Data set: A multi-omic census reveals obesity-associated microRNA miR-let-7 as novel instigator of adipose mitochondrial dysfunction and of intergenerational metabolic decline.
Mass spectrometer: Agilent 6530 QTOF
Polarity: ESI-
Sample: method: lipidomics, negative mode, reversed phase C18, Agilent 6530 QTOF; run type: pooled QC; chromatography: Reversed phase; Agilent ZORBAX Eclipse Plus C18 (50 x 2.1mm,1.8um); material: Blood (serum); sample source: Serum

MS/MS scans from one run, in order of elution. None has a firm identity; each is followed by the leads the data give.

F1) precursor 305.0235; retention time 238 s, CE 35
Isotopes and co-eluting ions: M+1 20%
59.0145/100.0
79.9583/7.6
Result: Reads as salt cluster ion (C8H12O8Na3-).

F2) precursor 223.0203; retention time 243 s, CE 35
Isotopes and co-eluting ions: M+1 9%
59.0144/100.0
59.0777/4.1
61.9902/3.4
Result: Candidate ion formulas, none certain: C5H7N2O8- (score 0.38, explains 50%).

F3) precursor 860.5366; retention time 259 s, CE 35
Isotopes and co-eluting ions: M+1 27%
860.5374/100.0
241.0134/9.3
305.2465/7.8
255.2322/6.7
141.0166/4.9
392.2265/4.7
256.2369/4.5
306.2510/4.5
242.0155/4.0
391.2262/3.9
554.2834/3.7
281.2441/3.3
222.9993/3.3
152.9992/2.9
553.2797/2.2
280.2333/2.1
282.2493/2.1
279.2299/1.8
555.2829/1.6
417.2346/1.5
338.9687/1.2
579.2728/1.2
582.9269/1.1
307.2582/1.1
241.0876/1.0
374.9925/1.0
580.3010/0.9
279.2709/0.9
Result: Ion formula C45H80O13P-; adduct and structure open. What was isolated is the M+1 isotope of that ion.
